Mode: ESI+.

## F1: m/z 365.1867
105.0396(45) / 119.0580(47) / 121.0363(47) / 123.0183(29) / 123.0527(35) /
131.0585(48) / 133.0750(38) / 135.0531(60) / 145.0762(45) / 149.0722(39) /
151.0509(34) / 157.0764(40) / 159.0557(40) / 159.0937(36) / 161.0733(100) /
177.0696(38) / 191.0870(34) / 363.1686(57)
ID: Fragments with one fitting formula: 157.0764 C10H9N2+, 145.0762 C9H9N2+. Formula: undetermined. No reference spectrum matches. Observed at 0.6 min.

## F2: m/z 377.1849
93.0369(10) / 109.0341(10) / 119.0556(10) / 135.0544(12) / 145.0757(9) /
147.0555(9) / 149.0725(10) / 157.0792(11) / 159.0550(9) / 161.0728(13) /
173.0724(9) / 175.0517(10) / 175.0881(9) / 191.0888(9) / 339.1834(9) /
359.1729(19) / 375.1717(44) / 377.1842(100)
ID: Losses from the precursor: H2O to 359.1729. Fragments with one fitting formula: 159.0550 C9H7N2O+, 145.0757 C9H9N2+. Formula: undetermined. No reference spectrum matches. Observed at 0.9 min.

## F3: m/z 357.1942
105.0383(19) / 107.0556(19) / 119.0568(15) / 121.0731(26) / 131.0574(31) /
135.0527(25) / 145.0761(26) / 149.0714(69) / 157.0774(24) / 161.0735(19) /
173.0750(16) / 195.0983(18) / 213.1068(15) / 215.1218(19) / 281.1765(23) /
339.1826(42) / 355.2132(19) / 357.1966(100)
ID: Losses from the precursor: H2O to 339.1826. Candidate ion formulas, none certain: C17H30N2O4P+ (score 0.59, explains 47%). The first would be C17H29N2O4P as [M+H]+. If C17H30N2O4P+: assigned ions: 339.1826 C17H28N2O3P+, 145.0761 C9H9N2+. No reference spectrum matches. Observed at 0.9 min.

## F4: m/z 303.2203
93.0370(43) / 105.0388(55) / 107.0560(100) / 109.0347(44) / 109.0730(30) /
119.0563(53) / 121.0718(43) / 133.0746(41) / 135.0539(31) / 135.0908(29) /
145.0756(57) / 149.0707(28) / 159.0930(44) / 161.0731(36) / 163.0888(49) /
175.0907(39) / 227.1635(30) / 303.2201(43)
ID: Formula: undetermined. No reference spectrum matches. Observed at 1.1 min.

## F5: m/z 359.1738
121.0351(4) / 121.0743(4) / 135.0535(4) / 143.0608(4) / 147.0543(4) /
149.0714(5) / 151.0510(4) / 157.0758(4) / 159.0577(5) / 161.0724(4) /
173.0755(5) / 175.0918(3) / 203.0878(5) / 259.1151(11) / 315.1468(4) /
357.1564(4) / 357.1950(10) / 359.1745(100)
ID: Fragments with one fitting formula: 157.0758 C10H9N2+, 143.0608 C9H7N2+. Formula: undetermined. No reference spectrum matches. Observed at 1.2 min.

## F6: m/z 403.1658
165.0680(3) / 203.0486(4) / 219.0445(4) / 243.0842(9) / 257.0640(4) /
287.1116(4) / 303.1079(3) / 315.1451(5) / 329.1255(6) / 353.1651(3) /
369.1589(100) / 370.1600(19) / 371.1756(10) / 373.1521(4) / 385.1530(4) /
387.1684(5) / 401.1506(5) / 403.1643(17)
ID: Candidate ion formulas, none certain: C16H27N4O6S+ (score 0.09, explains 64%). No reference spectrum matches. Observed at 1.2 min.

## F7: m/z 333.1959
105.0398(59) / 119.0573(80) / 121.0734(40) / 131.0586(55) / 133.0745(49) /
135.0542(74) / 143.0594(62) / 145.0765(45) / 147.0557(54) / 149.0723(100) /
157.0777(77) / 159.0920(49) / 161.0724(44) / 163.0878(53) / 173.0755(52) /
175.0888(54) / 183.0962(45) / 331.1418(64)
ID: Fragments with one fitting formula: 159.0920 C10H11N2+, 145.0765 C9H9N2+. Formula: undetermined. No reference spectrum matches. Observed at 1.3 min.

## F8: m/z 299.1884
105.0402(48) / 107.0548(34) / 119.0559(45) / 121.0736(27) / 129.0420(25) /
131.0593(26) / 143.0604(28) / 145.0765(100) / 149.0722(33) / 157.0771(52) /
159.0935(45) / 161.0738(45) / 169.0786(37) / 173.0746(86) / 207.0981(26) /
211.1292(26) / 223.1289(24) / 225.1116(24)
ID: Fragments with one fitting formula: 145.0765 C9H9N2+, 143.0604 C9H7N2+. Formula: undetermined. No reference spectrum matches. Observed at 1.4 min.

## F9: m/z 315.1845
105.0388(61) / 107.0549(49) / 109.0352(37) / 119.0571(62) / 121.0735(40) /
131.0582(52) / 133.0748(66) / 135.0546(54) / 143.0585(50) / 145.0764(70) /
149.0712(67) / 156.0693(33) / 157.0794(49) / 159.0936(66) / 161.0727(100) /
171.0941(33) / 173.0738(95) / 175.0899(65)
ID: Fragments with one fitting formula: 145.0764 C9H9N2+. Formula: undetermined. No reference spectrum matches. Observed at 1.4 min.

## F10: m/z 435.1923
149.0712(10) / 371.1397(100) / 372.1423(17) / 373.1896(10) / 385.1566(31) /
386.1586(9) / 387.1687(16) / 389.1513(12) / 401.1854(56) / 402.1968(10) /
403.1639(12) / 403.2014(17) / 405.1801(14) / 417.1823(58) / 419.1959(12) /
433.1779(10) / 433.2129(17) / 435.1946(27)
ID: Tentative composition C25H27N2O5+. Observed at 1.4 min.

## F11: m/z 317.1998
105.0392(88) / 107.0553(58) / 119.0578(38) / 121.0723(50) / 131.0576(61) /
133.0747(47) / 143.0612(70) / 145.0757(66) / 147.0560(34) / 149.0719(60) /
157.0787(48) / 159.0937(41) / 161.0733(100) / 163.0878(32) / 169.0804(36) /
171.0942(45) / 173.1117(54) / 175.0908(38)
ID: Fragments with one fitting formula: 145.0757 C9H9N2+. Formula: undetermined. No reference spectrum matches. Observed at 1.5 min.

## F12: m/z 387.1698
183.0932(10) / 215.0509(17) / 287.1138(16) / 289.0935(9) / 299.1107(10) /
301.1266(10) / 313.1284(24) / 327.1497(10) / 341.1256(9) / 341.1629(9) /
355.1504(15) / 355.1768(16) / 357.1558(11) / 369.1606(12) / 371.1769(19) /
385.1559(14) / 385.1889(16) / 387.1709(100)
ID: Losses from the precursor: CH2O2 to 341.1629. Formula: undetermined. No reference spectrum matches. Observed at 1.6 min.

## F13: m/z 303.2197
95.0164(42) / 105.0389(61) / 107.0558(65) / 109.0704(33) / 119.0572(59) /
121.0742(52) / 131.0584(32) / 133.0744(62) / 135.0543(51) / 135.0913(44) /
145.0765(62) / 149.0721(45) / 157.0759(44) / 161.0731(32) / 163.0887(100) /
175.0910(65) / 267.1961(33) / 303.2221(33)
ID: Fragments with one fitting formula: 157.0759 C10H9N2+, 145.0765 C9H9N2+. Formula: undetermined. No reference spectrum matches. Observed at 1.8 min.

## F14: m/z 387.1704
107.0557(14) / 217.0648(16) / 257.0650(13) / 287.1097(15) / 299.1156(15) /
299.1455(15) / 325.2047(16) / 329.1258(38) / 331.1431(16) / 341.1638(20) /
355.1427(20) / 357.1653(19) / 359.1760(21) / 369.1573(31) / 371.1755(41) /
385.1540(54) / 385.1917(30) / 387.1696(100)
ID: Losses from the precursor: CO to 359.1760, CH4O to 355.1427, CH2O2 to 341.1638. Formula: undetermined. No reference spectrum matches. Observed at 1.9 min.

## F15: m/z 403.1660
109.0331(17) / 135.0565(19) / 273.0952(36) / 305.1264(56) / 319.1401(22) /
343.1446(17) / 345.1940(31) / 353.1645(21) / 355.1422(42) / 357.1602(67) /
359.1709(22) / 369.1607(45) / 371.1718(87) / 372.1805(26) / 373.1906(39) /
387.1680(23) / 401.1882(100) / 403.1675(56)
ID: Losses from the precursor: CH2O2 to 357.1602, C2H4O2 to 343.1446. Formula: undetermined. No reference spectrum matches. Observed at 2.0 min.

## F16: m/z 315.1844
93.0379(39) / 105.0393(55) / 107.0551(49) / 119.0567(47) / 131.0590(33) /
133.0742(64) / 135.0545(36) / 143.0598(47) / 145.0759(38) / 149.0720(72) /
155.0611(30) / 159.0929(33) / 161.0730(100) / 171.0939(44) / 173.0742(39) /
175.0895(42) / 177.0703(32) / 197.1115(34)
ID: Fragments with one fitting formula: 145.0759 C9H9N2+. Formula: undetermined. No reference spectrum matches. Observed at 2.1 min.

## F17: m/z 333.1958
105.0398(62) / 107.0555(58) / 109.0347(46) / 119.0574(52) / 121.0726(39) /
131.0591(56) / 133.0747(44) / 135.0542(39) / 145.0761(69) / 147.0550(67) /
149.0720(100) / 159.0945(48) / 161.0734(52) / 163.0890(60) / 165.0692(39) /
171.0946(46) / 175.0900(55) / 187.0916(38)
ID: Fragments with one fitting formula: 145.0761 C9H9N2+. Formula: undetermined. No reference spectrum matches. Observed at 2.2 min.

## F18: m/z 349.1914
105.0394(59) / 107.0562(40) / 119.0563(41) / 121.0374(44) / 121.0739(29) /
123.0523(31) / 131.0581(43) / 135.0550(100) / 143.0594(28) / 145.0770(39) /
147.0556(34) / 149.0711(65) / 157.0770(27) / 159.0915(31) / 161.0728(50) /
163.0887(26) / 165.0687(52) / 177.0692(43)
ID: Fragments with one fitting formula: 159.0915 C10H11N2+, 135.0550 C7H7N2O+. Formula: undetermined. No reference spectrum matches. Observed at 2.4 min.

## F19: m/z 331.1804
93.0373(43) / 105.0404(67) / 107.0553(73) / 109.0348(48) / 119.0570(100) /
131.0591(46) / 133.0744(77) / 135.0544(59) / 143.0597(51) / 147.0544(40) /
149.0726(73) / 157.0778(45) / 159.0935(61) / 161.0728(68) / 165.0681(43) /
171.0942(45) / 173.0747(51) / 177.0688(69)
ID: Formula: undetermined. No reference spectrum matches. Observed at 2.5 min.

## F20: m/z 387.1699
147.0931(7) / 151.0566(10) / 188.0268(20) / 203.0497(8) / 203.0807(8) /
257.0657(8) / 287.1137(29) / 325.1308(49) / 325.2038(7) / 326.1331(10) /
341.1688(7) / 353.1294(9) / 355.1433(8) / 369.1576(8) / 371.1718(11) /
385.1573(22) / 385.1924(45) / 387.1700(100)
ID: Losses from the precursor: H2O to 369.1576, CH4O to 355.1433. Formula: undetermined. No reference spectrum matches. Observed at 2.6 min.

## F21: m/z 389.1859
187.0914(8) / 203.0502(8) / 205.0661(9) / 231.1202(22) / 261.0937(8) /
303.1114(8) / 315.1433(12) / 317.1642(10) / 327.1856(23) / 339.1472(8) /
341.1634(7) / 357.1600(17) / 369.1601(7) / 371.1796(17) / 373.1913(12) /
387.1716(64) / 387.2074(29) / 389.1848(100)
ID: Losses from the precursor: CH4O to 357.1600. Formula: undetermined. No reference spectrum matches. Observed at 2.7 min.

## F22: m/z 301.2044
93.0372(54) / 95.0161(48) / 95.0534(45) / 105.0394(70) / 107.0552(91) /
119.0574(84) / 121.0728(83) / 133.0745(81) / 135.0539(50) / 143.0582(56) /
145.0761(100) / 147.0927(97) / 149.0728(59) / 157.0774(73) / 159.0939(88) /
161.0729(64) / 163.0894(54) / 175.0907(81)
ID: Formula: undetermined. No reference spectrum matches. Observed at 2.8 min.

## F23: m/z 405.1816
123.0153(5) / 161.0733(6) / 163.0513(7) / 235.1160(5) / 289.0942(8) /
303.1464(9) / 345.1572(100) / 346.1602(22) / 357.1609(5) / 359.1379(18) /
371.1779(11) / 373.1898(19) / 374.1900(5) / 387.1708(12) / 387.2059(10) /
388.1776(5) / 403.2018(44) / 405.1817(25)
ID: Tentative composition C24H25N2O4+. Observed at 2.8 min.

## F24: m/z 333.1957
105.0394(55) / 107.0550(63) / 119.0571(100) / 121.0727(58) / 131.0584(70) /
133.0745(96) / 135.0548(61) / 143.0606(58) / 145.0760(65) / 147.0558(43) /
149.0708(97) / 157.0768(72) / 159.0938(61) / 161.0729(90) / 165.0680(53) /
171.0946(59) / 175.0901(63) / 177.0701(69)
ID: Fragments with one fitting formula: 145.0760 C9H9N2+, 143.0606 C9H7N2+, 135.0548 C7H7N2O+. Formula: undetermined. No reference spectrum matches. Observed at 2.9 min.

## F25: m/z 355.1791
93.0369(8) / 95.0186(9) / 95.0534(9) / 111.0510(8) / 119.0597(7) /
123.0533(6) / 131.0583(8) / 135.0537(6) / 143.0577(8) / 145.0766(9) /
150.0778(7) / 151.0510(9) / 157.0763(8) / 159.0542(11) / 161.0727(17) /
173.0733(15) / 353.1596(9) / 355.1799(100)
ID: Fragments with one fitting formula: 157.0763 C10H9N2+, 150.0778 C6H8N5+. Formula: undetermined. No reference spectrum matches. Observed at 2.9 min.

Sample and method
Acquired on: maXis
Run type: standard
Title: Soft Coral Lobophytum in Sabang Island 2020
